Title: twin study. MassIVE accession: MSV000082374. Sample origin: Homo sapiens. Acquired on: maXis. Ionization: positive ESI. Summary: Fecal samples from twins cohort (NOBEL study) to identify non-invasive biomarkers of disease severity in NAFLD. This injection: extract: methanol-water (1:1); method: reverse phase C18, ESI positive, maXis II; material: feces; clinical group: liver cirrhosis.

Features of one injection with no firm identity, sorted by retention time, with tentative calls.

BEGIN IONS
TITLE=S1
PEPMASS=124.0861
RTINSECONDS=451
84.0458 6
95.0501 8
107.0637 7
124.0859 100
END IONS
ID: Tentative composition C6H10N3+.

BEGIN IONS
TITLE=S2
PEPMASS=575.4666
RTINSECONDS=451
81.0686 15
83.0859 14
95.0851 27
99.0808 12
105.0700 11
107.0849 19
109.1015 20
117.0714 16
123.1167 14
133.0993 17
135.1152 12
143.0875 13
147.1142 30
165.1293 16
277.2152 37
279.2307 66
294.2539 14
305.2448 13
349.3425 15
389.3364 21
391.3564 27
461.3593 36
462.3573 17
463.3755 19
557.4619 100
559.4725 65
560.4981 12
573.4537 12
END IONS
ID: Tentative composition C36H63O5+.

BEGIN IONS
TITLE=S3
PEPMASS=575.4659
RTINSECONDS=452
81.0693 27 C6H9+
95.0857 51 C7H11+
109.0998 25
111.0860 19
135.1137 17
147.1150 19
149.1319 25 C11H17+
157.1008 13 C12H13+
161.1322 18 C12H17+
165.1291 27
189.1606 24
277.2159 26 C18H29O2+
279.2305 100 C18H31O2+
280.2350 19
389.3455 22
391.3509 26
425.3573 21
426.3393 13
457.3764 14
461.3611 89 C29H49O4+ (loss of C7H14O)
462.3814 23 C33H50O+•
463.3812 16
555.4427 16
557.4566 92 C36H61O4+ (loss of H2O)
558.4662 20 C36H62O4+•
559.4703 83
560.4633 28
561.4792 15
END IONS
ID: Tentative composition C36H63O5+. Estimated probability 0.83.

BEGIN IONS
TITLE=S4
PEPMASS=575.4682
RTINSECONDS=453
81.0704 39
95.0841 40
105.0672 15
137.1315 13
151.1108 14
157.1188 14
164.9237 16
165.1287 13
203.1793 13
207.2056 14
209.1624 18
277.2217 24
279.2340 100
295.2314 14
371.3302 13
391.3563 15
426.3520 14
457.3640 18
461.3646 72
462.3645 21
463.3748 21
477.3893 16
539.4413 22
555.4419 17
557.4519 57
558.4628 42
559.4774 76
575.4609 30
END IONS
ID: Tentative composition C36H63O5+. A better scan would help confirm this.

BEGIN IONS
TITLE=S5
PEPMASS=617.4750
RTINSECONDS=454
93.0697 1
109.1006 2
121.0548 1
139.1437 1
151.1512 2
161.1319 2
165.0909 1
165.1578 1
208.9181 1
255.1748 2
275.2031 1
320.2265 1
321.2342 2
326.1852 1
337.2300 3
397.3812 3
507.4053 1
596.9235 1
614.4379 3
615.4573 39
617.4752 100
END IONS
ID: Tentative composition C36H66NaO6+. A better scan would help confirm this.

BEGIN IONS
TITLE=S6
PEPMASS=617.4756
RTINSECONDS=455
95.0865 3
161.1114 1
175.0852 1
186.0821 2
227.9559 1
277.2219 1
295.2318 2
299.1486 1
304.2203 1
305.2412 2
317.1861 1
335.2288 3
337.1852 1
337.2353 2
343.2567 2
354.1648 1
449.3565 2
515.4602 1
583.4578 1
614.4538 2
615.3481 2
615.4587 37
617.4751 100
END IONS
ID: Tentative composition C36H66NaO6+. A better scan would help confirm this.

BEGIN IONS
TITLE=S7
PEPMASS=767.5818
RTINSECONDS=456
119.0849 4 C9H11+
121.1000 4 C9H13+
135.1164 4
149.1313 5 C11H17+
163.1467 5 C12H19+
167.1051 4
173.1301 3
175.1511 4
189.1284 3
195.1389 4
215.1774 4
221.1526 6 C14H21O2+
247.1707 7
261.1817 5
275.1983 11 C18H27O2+
321.2577 5 C24H33+
339.2699 7
340.2749 4
357.2794 100 C24H37O2+
358.2839 25
375.2896 4 C24H39O3+
713.5381 5
731.5604 6 C48H75O5+ (loss of 2 H2O)
END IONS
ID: Tentatively CC(CCC(=O)OC1CCC2(C)C(CCC3C2CC(O)C2(C)C(C(C)CCC(=O)O)CCC32)C1)C1CCC2C3CCC4CC(O)CCC4(C)C3CC(O)C12C or a related isomer (C48H78O7, [M+H]+). Estimated probability 0.52.
Possible structures for C48H78O7 [M+H]+ (probability): CC(CCC(=O)OC1CCC2(C)C(C1)CC(O)C1C2CCC2(C)C(C(C)CCC(=O)O)CCC12)C1CCC2C3C(O)CC4CC(O)CCC4(C)C3CCC12C, p=0.12; CC(CCC(=O)OC1CCC2(C)C(CCC3C2CC(O)C2(C)C(C(C)CCC(=O)O)CCC32)C1)C1CCC2C3CCC4CC(O)CCC4(C)C3CC(O)C12C, p=0.08; CC(CCC(=O)O)C1CCC2C3C(O)CC4CC(OC(=O)CCC(C)C5CCC6C7CCC8CC(O)CCC8(C)C7CC(O)C56C)CCC4(C)C3CCC12C, p=0.03; CC(CCC(=O)OC1CCC2(C)C(C1)CC(O)C1C2CCC2(C)C(C(C)CCC(=O)O)CCC12)C1CCC2C3CC(O)C4CC(O)CCC4(C)C3CCC12C, p=0.03; CC(CCC(=O)OC1CC2CC(O)CCC2(C)C2CCC3(C)C(C(C)CCC(=O)O)CCC3C12)C1CCC2C3C(O)CC4CC(O)CCC4(C)C3CCC12C, p=0.03; none of these, p=0.71

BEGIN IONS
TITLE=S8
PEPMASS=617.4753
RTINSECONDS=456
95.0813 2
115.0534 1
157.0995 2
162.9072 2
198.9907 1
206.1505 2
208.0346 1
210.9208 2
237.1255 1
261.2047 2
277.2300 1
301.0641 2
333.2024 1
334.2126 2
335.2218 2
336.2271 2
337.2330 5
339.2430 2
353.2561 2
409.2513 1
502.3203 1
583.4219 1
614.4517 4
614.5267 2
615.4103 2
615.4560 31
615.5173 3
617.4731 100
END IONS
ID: Tentative composition C36H66NaO6+. A better scan would help confirm this.

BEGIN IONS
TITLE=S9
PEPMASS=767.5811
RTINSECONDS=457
95.0854 4
101.0598 4 C5H9O2+
105.0698 3
109.1009 5 C8H13+
133.1022 4
135.1158 7 C10H15+
147.1116 5
149.1309 5
163.1456 5
187.1478 5 C14H19+
189.1584 4
190.1307 3
195.1366 4
199.1498 8
215.1802 7 C16H23+
221.1523 10 C14H21O2+
230.2034 4
247.1664 5
261.1882 4
275.2046 5
339.2699 7
357.2792 100 C24H37O2+
358.2817 17
359.2860 3
375.2825 5
713.5471 10 C48H73O4+ (loss of 3 H2O)
714.5624 6
715.5447 4 C44H75O7+ (loss of C4H4)
END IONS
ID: Likely CC(CCC(=O)O)C1CCC2C3C(O)CC4CC(OC(=O)CCC(C)C5CCC6C7CCC8CC(O)CCC8(C)C7CC(O)C56C)CCC4(C)C3CCC12C or a close isomer (C48H78O7, [M+H]+). Estimated probability 0.87.
Possible structures for C48H78O7 [M+H]+ (probability): CC(CCC(=O)OC1CCC2(C)C(CCC3C2CC(O)C2(C)C(C(C)CCC(=O)O)CCC32)C1)C1CCC2C3CCC4CC(O)CCC4(C)C3CC(O)C12C, p=0.07; CC(CCC(=O)OC1CCC2(C)C(C1)CC(O)C1C2CCC2(C)C(C(C)CCC(=O)O)CCC12)C1CCC2C3C(O)CC4CC(O)CCC4(C)C3CCC12C, p=0.07; CC(CCC(=O)O)C1CCC2C3C(O)CC4CC(OC(=O)CCC(C)C5CCC6C7CCC8CC(O)CCC8(C)C7CC(O)C56C)CCC4(C)C3CCC12C, p=0.03; none of these, p=0.83

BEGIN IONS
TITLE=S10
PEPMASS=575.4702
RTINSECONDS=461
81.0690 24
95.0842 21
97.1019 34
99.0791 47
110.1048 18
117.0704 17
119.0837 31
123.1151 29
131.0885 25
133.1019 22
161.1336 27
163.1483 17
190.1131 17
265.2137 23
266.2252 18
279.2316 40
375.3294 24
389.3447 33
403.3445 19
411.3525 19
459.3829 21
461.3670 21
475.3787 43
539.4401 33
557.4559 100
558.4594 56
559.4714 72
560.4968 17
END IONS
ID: Tentative composition C36H63O5+. A better scan would help confirm this.

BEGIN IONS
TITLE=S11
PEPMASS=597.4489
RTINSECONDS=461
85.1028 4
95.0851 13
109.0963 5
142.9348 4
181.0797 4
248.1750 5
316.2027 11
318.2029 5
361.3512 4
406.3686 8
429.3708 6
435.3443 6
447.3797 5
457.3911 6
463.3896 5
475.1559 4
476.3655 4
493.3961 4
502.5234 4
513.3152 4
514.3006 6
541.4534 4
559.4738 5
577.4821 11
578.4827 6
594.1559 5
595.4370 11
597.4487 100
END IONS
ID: Tentative composition C38H61O5+. A better scan would help confirm this.

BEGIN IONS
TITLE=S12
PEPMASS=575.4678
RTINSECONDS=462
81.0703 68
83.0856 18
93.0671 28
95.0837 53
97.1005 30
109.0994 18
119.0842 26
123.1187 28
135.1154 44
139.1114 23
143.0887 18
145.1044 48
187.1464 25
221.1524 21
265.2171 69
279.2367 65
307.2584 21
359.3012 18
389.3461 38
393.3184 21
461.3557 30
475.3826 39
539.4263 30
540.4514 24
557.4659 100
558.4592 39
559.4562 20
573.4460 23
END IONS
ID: Ion formula C36H63O5+; adduct and structure open. A better scan would help confirm this.

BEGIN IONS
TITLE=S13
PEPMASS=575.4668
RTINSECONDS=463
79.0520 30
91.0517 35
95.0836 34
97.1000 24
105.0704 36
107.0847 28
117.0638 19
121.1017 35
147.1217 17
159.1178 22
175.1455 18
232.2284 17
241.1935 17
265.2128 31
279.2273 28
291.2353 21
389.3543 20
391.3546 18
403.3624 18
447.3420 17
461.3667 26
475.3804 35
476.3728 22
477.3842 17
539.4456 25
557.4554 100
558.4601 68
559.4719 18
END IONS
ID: Ion formula C36H63O5+; adduct and structure open.

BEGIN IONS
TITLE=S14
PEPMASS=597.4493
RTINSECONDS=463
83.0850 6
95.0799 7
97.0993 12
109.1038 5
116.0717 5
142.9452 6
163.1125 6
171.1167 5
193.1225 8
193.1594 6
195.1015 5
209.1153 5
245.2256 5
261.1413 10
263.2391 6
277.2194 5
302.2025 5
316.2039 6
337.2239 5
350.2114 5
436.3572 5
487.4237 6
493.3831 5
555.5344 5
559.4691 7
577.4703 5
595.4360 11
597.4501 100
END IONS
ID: Tentative composition C38H61O5+. A better scan would help confirm this.

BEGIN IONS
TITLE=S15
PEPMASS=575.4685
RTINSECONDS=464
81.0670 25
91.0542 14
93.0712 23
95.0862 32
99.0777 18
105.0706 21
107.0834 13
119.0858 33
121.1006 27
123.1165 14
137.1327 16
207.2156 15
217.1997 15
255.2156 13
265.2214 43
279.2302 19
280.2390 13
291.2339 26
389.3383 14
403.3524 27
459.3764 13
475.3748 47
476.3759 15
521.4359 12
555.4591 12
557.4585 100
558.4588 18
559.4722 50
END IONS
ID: Tentative composition C36H63O5+.

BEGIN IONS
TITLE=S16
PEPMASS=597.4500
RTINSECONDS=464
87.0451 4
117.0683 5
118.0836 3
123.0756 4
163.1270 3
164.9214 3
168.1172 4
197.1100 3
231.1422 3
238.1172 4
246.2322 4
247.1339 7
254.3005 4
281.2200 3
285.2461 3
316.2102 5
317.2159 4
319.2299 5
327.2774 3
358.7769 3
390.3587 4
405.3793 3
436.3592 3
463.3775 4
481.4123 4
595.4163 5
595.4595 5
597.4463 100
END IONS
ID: Tentative composition C38H61O5+. A better scan would help confirm this.

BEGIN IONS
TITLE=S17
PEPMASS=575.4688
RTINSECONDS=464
95.0848 21 C7H11+
99.0810 22 C6H11O+
107.0842 13 C8H11+
121.0996 12
123.1178 14
173.1183 11
189.1068 15
265.2173 31
266.2143 10
279.2322 44 C18H31O2+
291.2318 17 C19H31O2+
293.2500 10
389.3384 21 C26H45O2+ (loss of C10H18O3)
391.3559 14 C26H47O2+ (loss of C10H16O3)
403.3578 29 C27H47O2+ (loss of C9H16O3)
404.3631 12
425.3414 12
461.3707 18
462.3701 12 C29H50O4+•
475.3803 57
476.3792 14
521.4514 12
539.4427 13 C36H59O3+ (loss of 2 H2O)
555.4332 11
557.4551 100 C36H61O4+ (loss of H2O)
558.4608 33
559.4696 26
575.4653 20 precursor
END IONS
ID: Tentative composition C36H63O5+. Estimated probability 0.55.

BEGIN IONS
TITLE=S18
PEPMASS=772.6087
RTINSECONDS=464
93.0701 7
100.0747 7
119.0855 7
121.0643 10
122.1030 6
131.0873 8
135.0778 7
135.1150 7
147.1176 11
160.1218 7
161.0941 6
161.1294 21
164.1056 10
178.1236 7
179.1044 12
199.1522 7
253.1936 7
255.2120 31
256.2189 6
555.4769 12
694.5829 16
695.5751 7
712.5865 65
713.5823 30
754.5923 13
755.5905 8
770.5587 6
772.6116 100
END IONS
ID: Losses from the precursor: C2H4O2 to 712.5865. Low-mass fragments fit 119.0855 C9H11+, 93.0701 C7H9+. No formula scored well. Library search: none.

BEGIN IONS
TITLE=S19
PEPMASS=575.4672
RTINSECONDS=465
79.0509 13
81.0695 25 C6H9+
95.0854 39 C7H11+
117.0715 12
121.0980 14
125.0940 12
131.0823 10
151.1477 8 C11H19+
161.1350 9
263.2056 12
279.2306 33 C18H31O2+
291.2261 21
293.2436 9
294.2563 11
305.2502 9
387.3753 9
389.3428 34 C26H45O2+ (loss of C10H18O3)
403.3585 22 C27H47O2+ (loss of C9H16O3)
404.3607 12
409.3088 10
461.3602 14 C29H49O4+ (loss of C7H14O)
475.3835 29
557.4551 100 C36H61O4+ (loss of H2O)
558.4622 39 C36H62O4+•
559.4717 21
560.4712 10
573.4562 10
575.4622 11
END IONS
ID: Tentative composition C36H63O5+. Estimated probability 0.80.
